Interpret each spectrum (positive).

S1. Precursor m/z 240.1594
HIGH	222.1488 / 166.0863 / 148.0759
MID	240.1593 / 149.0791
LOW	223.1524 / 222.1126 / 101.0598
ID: C13H21NO3, seen as [M+H]+; assigned to Salbutamol, CC(C)(C)NCC(O)c1ccc(O)c(CO)c1. Some main peaks are unassigned, so the spectrum may be mixed. tR 0.6 min.

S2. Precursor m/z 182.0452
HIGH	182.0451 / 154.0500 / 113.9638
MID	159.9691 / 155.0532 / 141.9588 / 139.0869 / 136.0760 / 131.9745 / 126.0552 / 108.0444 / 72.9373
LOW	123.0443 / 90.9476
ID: Tentative composition C8H8NO4+. tR 0.6 min.

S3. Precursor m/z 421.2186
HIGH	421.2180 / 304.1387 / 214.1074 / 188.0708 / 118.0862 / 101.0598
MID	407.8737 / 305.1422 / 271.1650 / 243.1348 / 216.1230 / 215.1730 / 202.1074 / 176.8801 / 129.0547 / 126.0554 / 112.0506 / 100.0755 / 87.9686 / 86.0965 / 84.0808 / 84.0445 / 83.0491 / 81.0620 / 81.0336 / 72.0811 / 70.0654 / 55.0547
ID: By mass alone: 129.0547 C6H9O3+, 126.0554 C6H8NO2+, 118.0862 C5H12NO2+, 112.0506 C4H6N3O+, 101.0598 C5H9O2+, 100.0755 C5H10NO+, 86.0965 C5H12N+, 84.0808 C5H10N+, 84.0445 C4H6NO+, 83.0491 C5H7O+, 81.0336 C5H5O+, 72.0811 C4H10N+, 70.0654 C4H8N+, 55.0547 C4H7+. Formula candidates: C18H33N2O9+, score 0.37. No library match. tR 1.0 min.

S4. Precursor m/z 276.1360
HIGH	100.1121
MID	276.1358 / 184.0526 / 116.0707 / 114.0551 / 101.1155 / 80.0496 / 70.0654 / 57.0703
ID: By mass alone: 116.0707 C5H10NO2+, 114.0551 C5H8NO2+, 100.1121 C6H14N+, 80.0496 C5H6N+, 70.0654 C4H8N+, 57.0703 C4H9+. Formula candidates: C12H23NO4P+, score 0.45. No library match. tR 1.0 min.

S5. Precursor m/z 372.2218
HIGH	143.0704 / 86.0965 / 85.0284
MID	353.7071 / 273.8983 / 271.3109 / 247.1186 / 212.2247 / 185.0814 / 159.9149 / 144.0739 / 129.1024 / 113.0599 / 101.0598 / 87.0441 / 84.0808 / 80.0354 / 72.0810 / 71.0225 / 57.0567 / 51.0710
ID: By mass alone: 143.0704 C7H11O3+, 129.1024 C6H13N2O+, 113.0599 C6H9O2+, 101.0598 C5H9O2+, 87.0441 C4H7O2+, 86.0965 C5H12N+, 85.0284 C4H5O2+, 84.0808 C5H10N+, 72.0810 C4H10N+. No confident formula. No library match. tR 1.6 min.

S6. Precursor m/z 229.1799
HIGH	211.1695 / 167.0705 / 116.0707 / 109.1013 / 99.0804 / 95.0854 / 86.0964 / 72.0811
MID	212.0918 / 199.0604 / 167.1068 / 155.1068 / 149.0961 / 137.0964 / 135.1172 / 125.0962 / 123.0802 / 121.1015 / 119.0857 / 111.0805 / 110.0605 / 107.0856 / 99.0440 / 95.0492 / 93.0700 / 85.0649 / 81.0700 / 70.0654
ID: Mass differences fit H2O to 211.1695. By mass alone: 155.1068 C9H15O2+, 125.0962 C8H13O+, 111.0805 C7H11O+, 109.1013 C8H13+, 99.0804 C6H11O+, 99.0440 C5H7O2+, 95.0854 C7H11+, 85.0649 C5H9O+, 81.0700 C6H9+. No confident formula. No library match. tR 1.9 min.

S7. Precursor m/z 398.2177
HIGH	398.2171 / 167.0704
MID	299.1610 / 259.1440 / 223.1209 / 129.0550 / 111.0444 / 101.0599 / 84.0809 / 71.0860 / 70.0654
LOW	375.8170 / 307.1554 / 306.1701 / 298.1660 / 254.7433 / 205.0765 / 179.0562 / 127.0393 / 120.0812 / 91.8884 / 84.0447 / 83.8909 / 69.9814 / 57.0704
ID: Mass differences fit C3H9NO2 to 307.1554. Formula candidates: C20H32NO7+, score 0.59. Assuming C20H32NO7+: assigned ions: 307.1554 C17H23O5+, 306.1701 C17H24NO4+, 298.1660 C15H24NO5+, 167.0704 C9H11O3+, 129.0550 C6H9O3+, 127.0393 C6H7O3+, 111.0444 C6H7O2+, 101.0599 C5H9O2+, 71.0860 C5H11+, 57.0704 C4H9+. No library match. tR 2.0 min.

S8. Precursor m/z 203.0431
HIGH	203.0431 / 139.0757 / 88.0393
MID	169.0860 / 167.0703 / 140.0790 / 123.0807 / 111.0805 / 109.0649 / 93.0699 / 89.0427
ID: Ion C8H8N2NaO3+, likely [M+Na]+ of C8H8N2O3; structure open. Another ion of the same compound would help confirm this. tR 2.0 min.
Annotated peaks: 203.0431: C8H8N2NaO3+ precursor | 88.0393: C3H6NO2+

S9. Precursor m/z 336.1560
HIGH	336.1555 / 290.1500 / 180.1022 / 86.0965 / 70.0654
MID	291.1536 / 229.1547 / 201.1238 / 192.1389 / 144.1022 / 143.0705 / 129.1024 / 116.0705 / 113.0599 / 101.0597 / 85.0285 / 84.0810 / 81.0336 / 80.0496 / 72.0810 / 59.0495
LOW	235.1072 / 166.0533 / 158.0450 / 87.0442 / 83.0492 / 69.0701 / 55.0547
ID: Mass differences fit CH2O2 to 290.1500. Formula candidates: C16H22N3O5+, score 0.75. If right, neutral C16H21N3O5, [M+H]+. Assuming C16H22N3O5+: assigned ions: 290.1500 C15H20N3O3+, 235.1072 C12H15N2O3+, 201.1238 C9H17N2O3+, 192.1389 C12H18NO+, 180.1022 C10H14NO2+, 158.0450 C6H8NO4+, 144.1022 C7H14NO2+, 143.0705 C7H11O3+, 129.1024 C6H13N2O+, 116.0705 C5H10NO2+, 113.0599 C6H9O2+, 101.0597 C5H9O2+, 87.0442 C4H7O2+, 86.0965 C5H12N+, 85.0285 C4H5O2+, 84.0810 C5H10N+, 83.0492 C5H7O+, 81.0336 C5H5O+, 80.0496 C5H6N+, 72.0810 C4H10N+, 70.0654 C4H8N+, 69.0701 C5H9+, 59.0495 C3H7O+, 55.0547 C4H7+. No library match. tR 2.3 min.

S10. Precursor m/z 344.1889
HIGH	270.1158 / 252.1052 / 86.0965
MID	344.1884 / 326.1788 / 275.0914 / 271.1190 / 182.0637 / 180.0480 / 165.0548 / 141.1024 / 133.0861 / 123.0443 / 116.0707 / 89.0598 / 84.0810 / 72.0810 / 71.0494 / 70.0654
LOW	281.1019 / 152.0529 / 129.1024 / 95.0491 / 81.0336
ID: Ion C17H30NO4S+, likely [M+H]+ of C17H29NO4S; structure open. tR 2.4 min.
Annotated peaks: 344.1884: C17H30NO4S+ precursor | 326.1788: C17H28NO3S+ (loss of H2O) | 270.1158: C13H20NO3S+ (loss of C4H10O) | 182.0637: C9H12NOS+ | 180.0480: C9H10NOS+ | 165.0548: C9H9O3+ | 152.0529: C8H10NS+ | 123.0443: C7H7O2+ | 116.0707: C5H10NO2+ | 95.0491: C6H7O+ | 86.0965: C5H12N+ | 84.0810: C5H10N+ | 81.0336: C5H5O+ | 72.0810: C4H10N+ | 71.0494: C4H7O+ | 70.0654: C4H8N+

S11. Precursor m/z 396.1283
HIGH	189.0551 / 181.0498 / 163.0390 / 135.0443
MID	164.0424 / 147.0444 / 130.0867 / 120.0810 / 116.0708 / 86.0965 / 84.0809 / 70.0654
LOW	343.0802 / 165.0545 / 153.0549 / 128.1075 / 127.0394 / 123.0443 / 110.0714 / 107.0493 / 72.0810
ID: Formula candidates: C18H22NO9+, score 0.77. Assuming C18H22NO9+: peaks explained: 343.0802 C18H15O7+, 189.0551 C11H9O3+, 181.0498 C9H9O4+, 165.0545 C9H9O3+, 163.0390 C9H7O3+, 153.0549 C8H9O3+, 147.0444 C9H7O2+, 135.0443 C8H7O2+, 127.0394 C6H7O3+, 123.0443 C7H7O2+, 107.0493 C7H7O+. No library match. tR 2.6 min.

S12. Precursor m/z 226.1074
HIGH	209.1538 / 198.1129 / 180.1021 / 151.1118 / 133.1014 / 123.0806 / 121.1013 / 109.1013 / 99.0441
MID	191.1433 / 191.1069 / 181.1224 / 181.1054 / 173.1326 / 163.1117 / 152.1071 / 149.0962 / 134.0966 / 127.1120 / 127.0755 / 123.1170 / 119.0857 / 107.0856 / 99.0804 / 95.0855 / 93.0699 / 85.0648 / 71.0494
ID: Ion C11H16NO4+, likely [M+H]+ of C11H15NO4; structure open. tR 2.6 min.
Annotated peaks: 198.1129: C10H16NO3+ (loss of CO) | 180.1021: C10H14NO2+ (loss of CH2O2) | 152.1071: C9H14NO+ (loss of C2H2O3) | 151.1118: C10H15O+ (loss of CHNO3) | 149.0962: C10H13O+ (loss of CH3NO3) | 134.0966: C9H12N+ (loss of C2H4O4) | 133.1014: C10H13+ (loss of CH3NO4) | 127.1120: C8H15O+ (loss of C3HNO3) | 127.0755: C7H11O2+ (loss of C4H5NO2) | 123.1170: C9H15+ | 123.0806: C8H11O+ | 121.1013: C9H13+ | 119.0857: C9H11+ | 109.1013: C8H13+ | 107.0856: C8H11+ | 99.0804: C6H11O+ | 99.0441: C5H7O2+ | 95.0855: C7H11+ | 93.0699: C7H9+ | 85.0648: C5H9O+ | 71.0494: C4H7O+

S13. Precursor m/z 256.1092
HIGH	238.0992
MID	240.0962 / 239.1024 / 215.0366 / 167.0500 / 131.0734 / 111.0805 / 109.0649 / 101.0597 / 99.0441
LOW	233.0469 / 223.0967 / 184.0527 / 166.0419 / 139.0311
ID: Likely Radafaxine, CC1NC(C)(C)COC1(O)c1cccc(Cl)c1 (C13H18ClNO2, [M+H]+). Class: Organooxygen compounds. tR 2.7 min.
Annotated peaks: 238.0992: C13H17ClNO+ (loss of H2O) | 184.0527: C9H11ClNO+ (loss of C4H8O) | 166.0419: C9H9ClN+ (loss of C4H10O2) | 139.0311: C8H8Cl+ | 111.0805: C7H11O+ | 109.0649: C7H9O+ | 101.0597: C5H9O2+ | 99.0441: C5H7O2+
Candidates for C13H18ClNO2 [M+H]+, with the chance of each: Radafaxine, CC1NC(C)(C)COC1(O)c1cccc(Cl)c1: 76% | hydroxybupropion, CC(NC(C)(C)CO)C(=O)c1cccc(Cl)c1: 12% | none of these: 12%

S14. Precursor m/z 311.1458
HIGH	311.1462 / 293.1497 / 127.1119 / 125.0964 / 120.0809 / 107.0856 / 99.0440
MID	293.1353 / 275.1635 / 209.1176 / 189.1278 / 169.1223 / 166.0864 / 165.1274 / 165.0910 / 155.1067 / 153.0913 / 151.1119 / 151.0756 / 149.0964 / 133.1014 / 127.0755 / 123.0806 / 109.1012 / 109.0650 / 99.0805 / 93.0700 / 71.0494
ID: Mass differences fit H2O to 293.1353. By mass alone: 169.1223 C10H17O2+, 165.1274 C11H17O+, 155.1067 C9H15O2+, 153.0913 C9H13O2+, 151.1119 C10H15O+, 149.0964 C10H13O+, 133.1014 C10H13+, 127.1119 C8H15O+, 127.0755 C7H11O2+, 125.0964 C8H13O+, 123.0806 C8H11O+, 109.1012 C8H13+, 109.0650 C7H9O+, 107.0856 C8H11+, 99.0805 C6H11O+, 99.0440 C5H7O2+, 93.0700 C7H9+, 71.0494 C4H7O+. No confident formula. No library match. tR 2.7 min.

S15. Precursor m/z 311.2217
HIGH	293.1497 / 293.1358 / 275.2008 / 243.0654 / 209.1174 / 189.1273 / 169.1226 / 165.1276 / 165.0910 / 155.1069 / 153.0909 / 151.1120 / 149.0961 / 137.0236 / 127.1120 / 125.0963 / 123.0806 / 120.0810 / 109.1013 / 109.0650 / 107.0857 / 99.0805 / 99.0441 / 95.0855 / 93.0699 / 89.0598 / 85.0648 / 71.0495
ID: Mass differences fit 2 H2O to 275.2008. By mass alone: 169.1226 C10H17O2+, 165.1276 C11H17O+, 155.1069 C9H15O2+, 151.1120 C10H15O+, 149.0961 C10H13O+, 127.1120 C8H15O+, 125.0963 C8H13O+, 123.0806 C8H11O+, 120.0810 C8H10N+, 109.1013 C8H13+, 109.0650 C7H9O+, 107.0857 C8H11+, 99.0805 C6H11O+, 99.0441 C5H7O2+, 95.0855 C7H11+, 93.0699 C7H9+, 89.0598 C4H9O2+, 85.0648 C5H9O+, 71.0495 C4H7O+. No confident formula. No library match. tR 2.8 min.

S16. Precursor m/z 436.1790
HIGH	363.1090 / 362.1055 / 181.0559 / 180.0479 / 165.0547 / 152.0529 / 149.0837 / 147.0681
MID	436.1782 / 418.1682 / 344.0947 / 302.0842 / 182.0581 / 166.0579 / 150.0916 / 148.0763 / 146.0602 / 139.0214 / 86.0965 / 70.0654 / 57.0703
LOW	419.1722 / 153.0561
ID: Tentative composition C22H30NO6S+. tR 2.8 min.
Annotated peaks: 436.1782: C22H30NO6S+ precursor | 418.1682: C22H28NO5S+ (loss of H2O) | 362.1055: C18H20NO5S+ (loss of C4H10O) | 302.0842: C16H16NO3S+ | 181.0559: C9H11NOS+• | 180.0479: C9H10NOS+ | 165.0547: C9H9O3+ | 152.0529: C8H10NS+ | 150.0916: C9H12NO+ | 149.0837: C9H11NO+• | 148.0763: C9H10NO+ | 147.0681: C9H9NO+• | 146.0602: C9H8NO+ | 139.0214: C7H7OS+ | 86.0965: C5H12N+ | 70.0654: C4H8N+ | 57.0703: C4H9+

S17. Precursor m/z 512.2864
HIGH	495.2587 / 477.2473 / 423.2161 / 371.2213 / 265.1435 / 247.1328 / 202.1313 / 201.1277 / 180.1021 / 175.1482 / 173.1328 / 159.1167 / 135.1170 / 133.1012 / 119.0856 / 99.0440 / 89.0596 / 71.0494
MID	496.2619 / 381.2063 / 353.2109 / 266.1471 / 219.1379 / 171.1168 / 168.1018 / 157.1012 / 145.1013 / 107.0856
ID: Formula candidates: C26H42NO9+, score 0.73. Assuming C26H42NO9+: assigned ions: 495.2587 C26H39O9+, 477.2473 C26H37O8+, 423.2161 C26H31O5+, 381.2063 C24H29O4+, 371.2213 C23H31O4+, 353.2109 C23H29O3+, 265.1435 C15H21O4+, 247.1328 C15H19O3+, 219.1379 C14H19O2+, 201.1277 C14H17O+, 180.1021 C10H14NO2+, 175.1482 C13H19+, 173.1328 C13H17+, 171.1168 C13H15+, 168.1018 C9H14NO2+, 159.1167 C12H15+, 157.1012 C12H13+, 145.1013 C11H13+, 135.1170 C10H15+, 133.1012 C10H13+, 119.0856 C9H11+, 107.0856 C8H11+, 99.0440 C5H7O2+, 89.0596 C4H9O2+, 71.0494 C4H7O+. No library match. tR 3.3 min.

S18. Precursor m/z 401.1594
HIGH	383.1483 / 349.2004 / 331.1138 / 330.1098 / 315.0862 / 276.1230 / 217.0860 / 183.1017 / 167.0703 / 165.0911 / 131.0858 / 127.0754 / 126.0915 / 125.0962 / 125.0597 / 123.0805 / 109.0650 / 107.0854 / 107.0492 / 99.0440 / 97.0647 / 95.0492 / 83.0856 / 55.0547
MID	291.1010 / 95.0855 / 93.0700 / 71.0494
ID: Mass differences fit H2O to 383.1483. By mass alone: 131.0858 C10H11+, 127.0754 C7H11O2+, 126.0915 C7H12NO+, 125.0962 C8H13O+, 125.0597 C7H9O2+, 123.0805 C8H11O+, 109.0650 C7H9O+, 107.0854 C8H11+, 107.0492 C7H7O+, 99.0440 C5H7O2+, 97.0647 C6H9O+, 95.0855 C7H11+, 95.0492 C6H7O+, 93.0700 C7H9+, 83.0856 C6H11+, 71.0494 C4H7O+, 55.0547 C4H7+. No confident formula. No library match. tR 3.5 min.

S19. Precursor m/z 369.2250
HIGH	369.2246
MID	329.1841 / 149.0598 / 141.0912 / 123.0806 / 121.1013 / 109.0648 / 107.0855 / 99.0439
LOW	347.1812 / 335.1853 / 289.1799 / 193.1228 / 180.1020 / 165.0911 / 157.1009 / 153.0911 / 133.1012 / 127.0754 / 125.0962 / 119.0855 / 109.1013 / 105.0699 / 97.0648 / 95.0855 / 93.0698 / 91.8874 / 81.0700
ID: The ion is C18H34NaO6+. Another ion of the same compound would help confirm this. tR 3.7 min.
Annotated peaks: 369.2246: C18H34NaO6+ precursor | 193.1228: C12H17O2+ | 165.0911: C10H13O2+ | 157.1009: C12H13+ | 153.0911: C9H13O2+ | 149.0598: C9H9O2+ | 141.0912: C8H13O2+ | 133.1012: C10H13+ | 127.0754: C7H11O2+ | 125.0962: C8H13O+ | 123.0806: C8H11O+ | 121.1013: C9H13+ | 119.0855: C9H11+ | 109.1013: C8H13+ | 109.0648: C7H9O+ | 107.0855: C8H11+ | 105.0699: C8H9+ | 99.0439: C5H7O2+ | 97.0648: C6H9O+ | 95.0855: C7H11+ | 93.0698: C7H9+ | 81.0700: C6H9+

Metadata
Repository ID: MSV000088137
